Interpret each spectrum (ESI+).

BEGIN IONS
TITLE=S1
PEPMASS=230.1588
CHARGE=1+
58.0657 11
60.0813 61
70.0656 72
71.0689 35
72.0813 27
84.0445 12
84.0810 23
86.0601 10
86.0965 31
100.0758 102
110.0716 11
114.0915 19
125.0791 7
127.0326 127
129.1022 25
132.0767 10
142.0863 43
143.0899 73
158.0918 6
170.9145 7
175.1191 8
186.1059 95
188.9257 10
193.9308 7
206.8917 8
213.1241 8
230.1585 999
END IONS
Ion formula probably C11H21N2O3+. What was isolated is the M+1 isotope of that ion. tR 78 s.

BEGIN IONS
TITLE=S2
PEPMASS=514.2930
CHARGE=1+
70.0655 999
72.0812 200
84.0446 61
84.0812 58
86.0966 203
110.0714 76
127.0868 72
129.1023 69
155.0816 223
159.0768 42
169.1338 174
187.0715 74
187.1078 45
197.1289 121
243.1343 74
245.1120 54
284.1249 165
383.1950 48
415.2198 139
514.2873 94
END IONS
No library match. Formula: undetermined. Fragments with one fitting formula: 169.1338 C9H17N2O+, 155.0816 C7H11N2O2+, 129.1023 C6H13N2O+, 127.0868 C6H11N2O+, 110.0714 C5H8N3+, 86.0966 C5H12N+, 84.0812 C5H10N+, 84.0446 C4H6NO+, 72.0812 C4H10N+, 70.0655 C4H8N+. tR 258 s.

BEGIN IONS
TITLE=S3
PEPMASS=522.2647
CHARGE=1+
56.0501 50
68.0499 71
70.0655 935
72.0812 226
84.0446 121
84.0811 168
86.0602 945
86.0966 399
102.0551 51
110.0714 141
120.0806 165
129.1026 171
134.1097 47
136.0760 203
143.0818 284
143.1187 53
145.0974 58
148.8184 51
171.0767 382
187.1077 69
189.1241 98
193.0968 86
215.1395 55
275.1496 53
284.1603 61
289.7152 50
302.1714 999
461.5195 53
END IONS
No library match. Candidate ion formulas, none certain: C26H40N3O6S+ 0.08. Fragments with one fitting formula: 171.0767 C7H11N2O3+, 145.0974 C6H13N2O2+, 143.1187 C7H15N2O+, 143.0818 C6H11N2O2+, 136.0760 C8H10NO+, 129.1026 C6H13N2O+, 120.0806 C8H10N+, 110.0714 C5H8N3+, 102.0551 C4H8NO2+, 86.0966 C5H12N+, 86.0602 C4H8NO+, 84.0811 C5H10N+, 84.0446 C4H6NO+, 72.0812 C4H10N+, 70.0655 C4H8N+, 68.0499 C4H6N+. tR 269 s.

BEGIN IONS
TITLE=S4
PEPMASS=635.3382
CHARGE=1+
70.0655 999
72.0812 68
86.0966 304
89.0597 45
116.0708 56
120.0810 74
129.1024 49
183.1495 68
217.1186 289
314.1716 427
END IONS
C30H47N6O9+; most likely C30H46N6O9 as [M+H]+. No structure assigned. tR 370 s.
Ranked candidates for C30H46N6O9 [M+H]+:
0.12 CC(C)CC(NC(=O)C1CCCN1C(=O)C1CCC(=O)N1)C(=O)N1CCCC1C(=O)N1CCCC1C(=O)NC(C(=O)O)C(C)O (in silico)
0.88 not listed
Fragment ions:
70.0655: C4H8N+
72.0812: C4H10N+
86.0966: C5H12N+
89.0597: C4H9O2+
116.0708: C5H10NO2+
120.0810: C8H10N+
129.1024: C6H13N2O+
183.1495: C10H19N2O+
217.1186: C9H17N2O4+
314.1716: C14H24N3O5+

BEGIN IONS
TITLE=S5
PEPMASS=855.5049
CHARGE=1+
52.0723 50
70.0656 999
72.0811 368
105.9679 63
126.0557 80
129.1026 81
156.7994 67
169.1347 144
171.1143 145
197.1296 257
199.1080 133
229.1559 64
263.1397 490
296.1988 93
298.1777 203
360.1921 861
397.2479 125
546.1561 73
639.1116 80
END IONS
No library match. Formula: undetermined. Fragments with one fitting formula: 129.1026 C6H13N2O+, 126.0557 C6H8NO2+, 72.0811 C4H10N+, 70.0656 C4H8N+. tR 398 s.

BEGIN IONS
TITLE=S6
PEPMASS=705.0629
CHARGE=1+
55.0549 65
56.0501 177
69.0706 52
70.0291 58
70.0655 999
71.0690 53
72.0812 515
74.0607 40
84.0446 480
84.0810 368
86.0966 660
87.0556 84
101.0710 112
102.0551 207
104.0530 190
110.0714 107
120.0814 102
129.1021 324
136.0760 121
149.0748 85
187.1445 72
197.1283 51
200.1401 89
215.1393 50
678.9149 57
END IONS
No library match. Formula: undetermined. Fragments with one fitting formula: 136.0760 C8H10NO+, 129.1021 C6H13N2O+, 120.0814 C8H10N+, 110.0714 C5H8N3+, 102.0551 C4H8NO2+, 101.0710 C4H9N2O+, 87.0556 C3H7N2O+, 86.0966 C5H12N+, 84.0810 C5H10N+, 84.0446 C4H6NO+, 72.0812 C4H10N+, 70.0655 C4H8N+, 70.0291 C3H4NO+, 69.0706 C5H9+, 56.0501 C3H6N+, 55.0549 C4H7+. tR 461 s.

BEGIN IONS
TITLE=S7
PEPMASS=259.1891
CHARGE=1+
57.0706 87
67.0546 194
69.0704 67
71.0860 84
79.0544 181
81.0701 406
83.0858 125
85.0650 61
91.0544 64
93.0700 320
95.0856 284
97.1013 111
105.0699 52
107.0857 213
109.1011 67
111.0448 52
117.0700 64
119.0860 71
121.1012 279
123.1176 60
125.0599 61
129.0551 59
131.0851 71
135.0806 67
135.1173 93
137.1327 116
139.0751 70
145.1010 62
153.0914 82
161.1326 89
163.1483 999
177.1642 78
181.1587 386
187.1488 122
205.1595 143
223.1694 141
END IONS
C14H27O4+; most likely C14H26O4 as [M+H]+. No structure assigned. tR 618 s.
Fragment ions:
57.0706: C4H9+
67.0546: C5H7+
69.0704: C5H9+
71.0860: C5H11+
79.0544: C6H7+
81.0701: C6H9+
83.0858: C6H11+
85.0650: C5H9O+
91.0544: C7H7+
93.0700: C7H9+
95.0856: C7H11+
97.1013: C7H13+
105.0699: C8H9+
107.0857: C8H11+
109.1011: C8H13+
111.0448: C6H7O2+
117.0700: C9H9+
119.0860: C9H11+
121.1012: C9H13+
123.1176: C9H15+
125.0599: C7H9O2+
129.0551: C6H9O3+
131.0851: C10H11+
135.0806: C9H11O+
135.1173: C10H15+
137.1327: C10H17+
139.0751: C8H11O2+
145.1010: C11H13+
161.1326: C12H17+ loss of C2H10O4
163.1483: C12H19+ loss of C2H8O4
177.1642: C13H21+ loss of CH6O4
181.1587: C12H21O+ loss of C2H6O3
187.1488: C14H19+ loss of H8O4
205.1595: C14H21O+ loss of 3 H2O
223.1694: C14H23O2+ loss of 2 H2O

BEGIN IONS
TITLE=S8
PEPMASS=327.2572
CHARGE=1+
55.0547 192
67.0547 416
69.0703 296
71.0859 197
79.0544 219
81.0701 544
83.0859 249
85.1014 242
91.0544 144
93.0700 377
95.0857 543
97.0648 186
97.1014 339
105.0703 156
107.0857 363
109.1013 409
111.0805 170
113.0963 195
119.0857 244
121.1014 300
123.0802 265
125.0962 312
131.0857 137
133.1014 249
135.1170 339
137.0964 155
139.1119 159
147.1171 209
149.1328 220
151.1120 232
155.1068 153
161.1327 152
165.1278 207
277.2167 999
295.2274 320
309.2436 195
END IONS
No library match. Formula: undetermined. Fragments with one fitting formula: 149.1328 C11H17+, 135.1170 C10H15+, 125.0962 C8H13O+, 121.1014 C9H13+, 119.0857 C9H11+, 113.0963 C7H13O+, 111.0805 C7H11O+, 109.1013 C8H13+, 107.0857 C8H11+, 105.0703 C8H9+, 97.1014 C7H13+, 97.0648 C6H9O+, 95.0857 C7H11+, 93.0700 C7H9+, 91.0544 C7H7+, 85.1014 C6H13+, 83.0859 C6H11+, 81.0701 C6H9+, 79.0544 C6H7+, 71.0859 C5H11+, 69.0703 C5H9+, 67.0547 C5H7+, 55.0547 C4H7+. tR 631 s.

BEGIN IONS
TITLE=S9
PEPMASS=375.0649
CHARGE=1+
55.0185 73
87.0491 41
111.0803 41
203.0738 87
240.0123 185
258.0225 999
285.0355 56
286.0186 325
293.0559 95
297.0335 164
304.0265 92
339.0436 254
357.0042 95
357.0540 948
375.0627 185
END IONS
Ion formula probably C17H15N2O6S+. tR 653 s.
Fragment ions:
55.0185: C3H3O+
258.0225: C13H8NO3S+
293.0559: C16H9N2O4+ loss of CH6O2S
297.0335: C15H9N2O3S+ loss of C2H6O3
339.0436: C17H11N2O4S+ loss of 2 H2O
357.0540: C17H13N2O5S+ loss of H2O
375.0627: C17H15N2O6S+ (precursor)

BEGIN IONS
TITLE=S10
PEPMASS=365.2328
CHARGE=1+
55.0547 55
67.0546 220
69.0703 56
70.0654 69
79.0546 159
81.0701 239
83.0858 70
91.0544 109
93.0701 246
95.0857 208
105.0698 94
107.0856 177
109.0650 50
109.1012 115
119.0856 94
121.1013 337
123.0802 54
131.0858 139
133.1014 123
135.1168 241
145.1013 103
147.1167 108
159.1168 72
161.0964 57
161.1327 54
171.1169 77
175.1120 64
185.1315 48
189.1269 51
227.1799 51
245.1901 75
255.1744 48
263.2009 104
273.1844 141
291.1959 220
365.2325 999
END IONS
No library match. Formula: undetermined. Fragments with one fitting formula: 171.1169 C13H15+, 161.1327 C12H17+, 159.1168 C12H15+, 147.1167 C11H15+, 145.1013 C11H13+, 135.1168 C10H15+, 133.1014 C10H13+, 131.0858 C10H11+, 121.1013 C9H13+, 119.0856 C9H11+, 109.1012 C8H13+, 109.0650 C7H9O+, 107.0856 C8H11+, 105.0698 C8H9+, 95.0857 C7H11+, 93.0701 C7H9+, 91.0544 C7H7+, 83.0858 C6H11+, 81.0701 C6H9+, 79.0546 C6H7+, 70.0654 C4H8N+, 69.0703 C5H9+, 67.0546 C5H7+, 55.0547 C4H7+. tR 685 s.

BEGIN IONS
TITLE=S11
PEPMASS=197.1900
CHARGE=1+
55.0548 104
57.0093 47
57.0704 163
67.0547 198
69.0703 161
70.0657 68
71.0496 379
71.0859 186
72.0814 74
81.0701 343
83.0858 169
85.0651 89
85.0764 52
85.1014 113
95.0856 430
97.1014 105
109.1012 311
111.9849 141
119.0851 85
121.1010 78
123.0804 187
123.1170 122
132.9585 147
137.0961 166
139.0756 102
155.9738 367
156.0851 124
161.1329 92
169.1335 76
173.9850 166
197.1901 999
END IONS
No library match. Formula: undetermined. Fragments with one fitting formula: 123.1170 C9H15+, 109.1012 C8H13+, 97.1014 C7H13+, 95.0856 C7H11+, 85.1014 C6H13+, 85.0651 C5H9O+, 83.0858 C6H11+, 81.0701 C6H9+, 71.0859 C5H11+, 71.0496 C4H7O+, 69.0703 C5H9+, 67.0547 C5H7+, 57.0704 C4H9+, 55.0548 C4H7+. tR 699 s.

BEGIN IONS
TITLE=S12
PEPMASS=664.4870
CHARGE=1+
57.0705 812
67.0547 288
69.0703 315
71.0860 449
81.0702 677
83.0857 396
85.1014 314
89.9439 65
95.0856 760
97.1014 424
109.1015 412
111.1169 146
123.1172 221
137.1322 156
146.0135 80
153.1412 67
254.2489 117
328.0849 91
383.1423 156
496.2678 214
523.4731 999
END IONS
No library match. Formula: undetermined. Fragments with one fitting formula: 137.1322 C10H17+, 123.1172 C9H15+, 111.1169 C8H15+, 109.1015 C8H13+, 97.1014 C7H13+, 95.0856 C7H11+, 85.1014 C6H13+, 83.0857 C6H11+, 81.0702 C6H9+, 71.0860 C5H11+, 69.0703 C5H9+, 67.0547 C5H7+, 57.0705 C4H9+. tR 863 s.

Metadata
Source given for the study: 818|Bacteroides thetaiotaomicron
Mass spectrometer: Q Exactive
Sample: medium: PSB; treatment: Beef extract; time: 72 h; extract: C18 SPE, methanol-water (1:1); method: C18 reverse phase, positive mode, Q Exactive
Project: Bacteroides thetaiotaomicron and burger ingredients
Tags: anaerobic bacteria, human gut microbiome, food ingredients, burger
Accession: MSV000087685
